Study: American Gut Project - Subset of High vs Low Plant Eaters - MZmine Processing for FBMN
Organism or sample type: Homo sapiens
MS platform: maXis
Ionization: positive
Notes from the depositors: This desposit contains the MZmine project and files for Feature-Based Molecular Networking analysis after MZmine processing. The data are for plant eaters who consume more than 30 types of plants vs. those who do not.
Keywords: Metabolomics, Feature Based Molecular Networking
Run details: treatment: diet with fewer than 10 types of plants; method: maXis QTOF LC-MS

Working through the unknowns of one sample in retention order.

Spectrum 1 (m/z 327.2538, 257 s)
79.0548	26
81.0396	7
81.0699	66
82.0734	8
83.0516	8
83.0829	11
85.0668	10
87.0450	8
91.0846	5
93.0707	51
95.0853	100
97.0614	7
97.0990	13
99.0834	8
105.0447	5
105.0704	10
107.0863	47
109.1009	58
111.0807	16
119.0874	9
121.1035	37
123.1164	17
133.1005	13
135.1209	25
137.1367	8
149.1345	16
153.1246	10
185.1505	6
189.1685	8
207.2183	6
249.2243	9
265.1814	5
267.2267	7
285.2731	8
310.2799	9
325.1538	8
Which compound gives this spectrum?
Likely formula C19H34O4 ([M+H]+, ion C19H35O4+). Class: Fatty Acyls.
Annotated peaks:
  79.0548 = C6H7+
  81.0699 = C6H9+
  87.0450 = C4H7O2+
  93.0707 = C7H9+
  95.0853 = C7H11+
  105.0704 = C8H9+
  107.0863 = C8H11+
  109.1009 = C8H13+
  111.0807 = C7H11O+
  123.1164 = C9H15+
  133.1005 = C10H13+
Possible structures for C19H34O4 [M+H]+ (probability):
  Avocadyne Acetate, C#CCCCCCCCCCCCC(O)CC(O)COC(C)=O: 30%
  1,2-dihydroxyheptadec-16-yn-4-yl acetate, C#CCCCCCCCCCCCC(CC(O)CO)OC(C)=O: 5%
  something else: 65%

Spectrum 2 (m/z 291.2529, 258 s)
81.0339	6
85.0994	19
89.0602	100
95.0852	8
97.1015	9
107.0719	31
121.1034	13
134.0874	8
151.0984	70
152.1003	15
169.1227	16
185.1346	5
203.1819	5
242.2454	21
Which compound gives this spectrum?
The ion is C16H35O4+. This scan alone may not settle the call. Much of the strong signal is not assigned to this ion.

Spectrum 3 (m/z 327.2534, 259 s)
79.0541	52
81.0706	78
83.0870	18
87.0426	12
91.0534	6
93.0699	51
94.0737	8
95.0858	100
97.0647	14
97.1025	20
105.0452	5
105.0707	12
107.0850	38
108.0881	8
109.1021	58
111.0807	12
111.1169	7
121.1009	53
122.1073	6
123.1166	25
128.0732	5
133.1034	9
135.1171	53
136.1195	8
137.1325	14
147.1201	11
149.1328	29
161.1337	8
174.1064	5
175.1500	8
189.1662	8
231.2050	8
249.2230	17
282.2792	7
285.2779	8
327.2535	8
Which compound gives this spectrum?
Likely formula C19H34O4 ([M+H]+, ion C19H35O4+).
Annotated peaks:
  79.0541 = C6H7+
  81.0706 = C6H9+
  93.0699 = C7H9+
  95.0858 = C7H11+
  97.0647 = C6H9O+
  105.0707 = C8H9+
  107.0850 = C8H11+
  109.1021 = C8H13+
  111.0807 = C7H11O+
  111.1169 = C8H15+
  121.1009 = C9H13+
  123.1166 = C9H15+
  135.1171 = C10H15+
  137.1325 = C10H17+
  149.1328 = C11H17+
  161.1337 = C12H17+
  327.2535 = precursor
Possible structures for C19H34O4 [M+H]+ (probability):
  Avocadyne Acetate, C#CCCCCCCCCCCCC(O)CC(O)COC(C)=O: 30%
  1,2-dihydroxyheptadec-16-yn-4-yl acetate, C#CCCCCCCCCCCCC(CC(O)CO)OC(C)=O: 5%
  something else: 65%

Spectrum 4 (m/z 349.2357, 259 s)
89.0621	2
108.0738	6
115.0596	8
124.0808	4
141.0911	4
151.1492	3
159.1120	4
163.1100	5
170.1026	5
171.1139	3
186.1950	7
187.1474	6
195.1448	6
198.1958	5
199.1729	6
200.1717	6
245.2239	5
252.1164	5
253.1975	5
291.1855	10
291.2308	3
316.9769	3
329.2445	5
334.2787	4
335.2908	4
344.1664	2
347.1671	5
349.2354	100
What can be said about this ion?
The ion is C19H34NaO4+. This ion alone may not settle the call.

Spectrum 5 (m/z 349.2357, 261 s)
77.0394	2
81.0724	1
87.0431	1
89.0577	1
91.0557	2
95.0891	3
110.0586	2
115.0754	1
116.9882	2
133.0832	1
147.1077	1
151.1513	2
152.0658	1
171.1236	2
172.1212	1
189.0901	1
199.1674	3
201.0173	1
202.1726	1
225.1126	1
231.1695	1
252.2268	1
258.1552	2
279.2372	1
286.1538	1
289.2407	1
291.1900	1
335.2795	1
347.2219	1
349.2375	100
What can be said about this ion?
The ion is C19H34NaO4+. This ion alone may not settle the call.

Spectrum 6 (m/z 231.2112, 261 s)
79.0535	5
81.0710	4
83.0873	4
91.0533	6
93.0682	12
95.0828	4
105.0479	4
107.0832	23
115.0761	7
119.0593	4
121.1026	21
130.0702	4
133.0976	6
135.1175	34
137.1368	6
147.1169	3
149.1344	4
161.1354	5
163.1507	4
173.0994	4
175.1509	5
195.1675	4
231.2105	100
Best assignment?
Tentative composition C17H27+. This scan alone may not settle the call.

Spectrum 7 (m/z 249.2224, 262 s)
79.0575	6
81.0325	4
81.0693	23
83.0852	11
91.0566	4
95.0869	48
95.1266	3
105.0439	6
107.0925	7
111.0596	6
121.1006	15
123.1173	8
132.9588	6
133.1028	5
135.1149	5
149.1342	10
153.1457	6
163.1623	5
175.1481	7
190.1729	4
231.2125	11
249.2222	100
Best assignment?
Tentative composition C17H29O+.

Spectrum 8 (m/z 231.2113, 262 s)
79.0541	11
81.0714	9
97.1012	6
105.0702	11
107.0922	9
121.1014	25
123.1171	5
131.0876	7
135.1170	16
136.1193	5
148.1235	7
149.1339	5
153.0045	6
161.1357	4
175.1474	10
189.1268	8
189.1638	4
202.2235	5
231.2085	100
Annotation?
Mass differences fit C3H6 to 189.1638. Low-mass fragments fit 135.1170 C10H15+, 123.1171 C9H15+, 121.1014 C9H13+, 105.0702 C8H9+, 97.1012 C7H13+, 79.0541 C6H7+. Candidate ion formulas, none certain: C17H27+ 0.42. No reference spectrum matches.

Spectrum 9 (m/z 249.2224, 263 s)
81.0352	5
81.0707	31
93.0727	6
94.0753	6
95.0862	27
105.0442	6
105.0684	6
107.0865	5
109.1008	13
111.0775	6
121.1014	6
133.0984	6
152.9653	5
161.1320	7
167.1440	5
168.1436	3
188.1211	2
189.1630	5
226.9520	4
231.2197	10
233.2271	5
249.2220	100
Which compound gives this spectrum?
Tentative composition C17H29O+. This ion alone may not settle the call.
Annotated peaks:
  81.0707 = C6H9+
  95.0862 = C7H11+
  107.0865 = C8H11+
  109.1008 = C8H13+
  121.1014 = C9H13+
  161.1320 = C12H17+ (C5H12O lost)
  167.1440 = C11H19O+ (C6H10 lost)
  249.2220 = precursor

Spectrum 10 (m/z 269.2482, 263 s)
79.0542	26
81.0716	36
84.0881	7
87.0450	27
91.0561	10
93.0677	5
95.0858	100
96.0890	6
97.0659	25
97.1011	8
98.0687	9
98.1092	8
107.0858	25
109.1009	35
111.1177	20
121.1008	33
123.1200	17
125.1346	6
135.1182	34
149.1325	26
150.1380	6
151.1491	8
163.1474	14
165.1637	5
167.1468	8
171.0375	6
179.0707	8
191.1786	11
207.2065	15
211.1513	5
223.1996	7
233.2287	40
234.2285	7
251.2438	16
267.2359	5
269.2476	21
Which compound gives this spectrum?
The ion is C17H33O2+. This scan alone may not settle the call.
Annotated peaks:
  79.0542 = C6H7+
  87.0450 = C4H7O2+
  95.0858 = C7H11+
  97.0659 = C6H9O+
  97.1011 = C7H13+
  107.0858 = C8H11+
  109.1009 = C8H13+
  111.1177 = C8H15+
  121.1008 = C9H13+
  151.1491 = C11H19+
  165.1637 = C12H21+
  269.2476 = precursor

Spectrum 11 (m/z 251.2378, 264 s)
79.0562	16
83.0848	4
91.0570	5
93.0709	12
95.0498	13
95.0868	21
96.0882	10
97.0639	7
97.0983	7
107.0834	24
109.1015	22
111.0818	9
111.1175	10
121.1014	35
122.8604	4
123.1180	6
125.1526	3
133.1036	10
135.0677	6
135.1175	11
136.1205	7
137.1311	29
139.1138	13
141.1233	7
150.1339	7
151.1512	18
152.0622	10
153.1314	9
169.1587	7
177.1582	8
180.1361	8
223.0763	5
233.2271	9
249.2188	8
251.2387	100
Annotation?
Tentative composition C17H31O+.

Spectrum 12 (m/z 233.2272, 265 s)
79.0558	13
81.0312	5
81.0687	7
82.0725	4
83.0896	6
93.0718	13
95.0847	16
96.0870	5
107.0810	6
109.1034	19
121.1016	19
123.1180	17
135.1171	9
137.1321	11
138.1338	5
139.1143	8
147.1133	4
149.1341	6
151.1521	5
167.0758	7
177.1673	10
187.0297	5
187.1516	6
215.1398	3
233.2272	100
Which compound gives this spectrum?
Tentative composition C17H29+. This ion alone may not settle the call.

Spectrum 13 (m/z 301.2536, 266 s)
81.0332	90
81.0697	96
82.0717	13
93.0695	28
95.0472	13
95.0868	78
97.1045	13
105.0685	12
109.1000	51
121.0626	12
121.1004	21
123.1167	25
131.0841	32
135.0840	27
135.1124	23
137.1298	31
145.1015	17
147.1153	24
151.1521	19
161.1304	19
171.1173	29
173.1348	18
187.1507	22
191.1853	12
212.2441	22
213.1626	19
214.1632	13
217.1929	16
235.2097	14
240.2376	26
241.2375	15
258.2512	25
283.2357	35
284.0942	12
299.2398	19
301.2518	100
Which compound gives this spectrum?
Tentative composition C21H33O+. This scan alone may not settle the call.

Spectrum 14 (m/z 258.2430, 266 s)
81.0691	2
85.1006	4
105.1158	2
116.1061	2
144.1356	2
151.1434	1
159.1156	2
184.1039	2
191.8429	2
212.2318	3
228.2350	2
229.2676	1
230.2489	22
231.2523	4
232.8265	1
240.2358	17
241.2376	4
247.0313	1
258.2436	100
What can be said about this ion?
Tentative composition C15H32NO2+. This scan alone may not settle the call.

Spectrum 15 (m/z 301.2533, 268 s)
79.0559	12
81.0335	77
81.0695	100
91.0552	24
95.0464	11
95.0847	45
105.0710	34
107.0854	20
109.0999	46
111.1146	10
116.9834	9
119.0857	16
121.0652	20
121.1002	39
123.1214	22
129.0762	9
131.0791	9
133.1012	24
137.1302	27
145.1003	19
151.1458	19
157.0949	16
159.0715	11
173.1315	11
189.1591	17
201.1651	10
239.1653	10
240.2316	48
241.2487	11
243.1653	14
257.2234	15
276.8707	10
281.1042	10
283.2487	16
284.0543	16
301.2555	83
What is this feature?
Low-mass fragments fit 133.1012 C10H13+, 121.0652 C8H9O+, 119.0857 C9H11+, 107.0854 C8H11+, 81.0335 C5H5O+. No confident formula. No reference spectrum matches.

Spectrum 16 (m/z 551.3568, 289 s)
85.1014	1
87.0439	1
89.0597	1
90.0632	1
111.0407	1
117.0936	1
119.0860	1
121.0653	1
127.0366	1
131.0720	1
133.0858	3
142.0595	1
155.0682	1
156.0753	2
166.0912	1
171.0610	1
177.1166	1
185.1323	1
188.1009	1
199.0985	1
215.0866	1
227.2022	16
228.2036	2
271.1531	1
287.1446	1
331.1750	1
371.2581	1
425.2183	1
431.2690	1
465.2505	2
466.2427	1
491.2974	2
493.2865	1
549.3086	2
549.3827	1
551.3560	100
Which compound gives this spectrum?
Low-mass fragments fit 133.0858 C6H13O3+, 121.0653 C8H9O+, 89.0597 C4H9O2+, 87.0439 C4H7O2+, 85.1014 C6H13+. No confident formula. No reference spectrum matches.
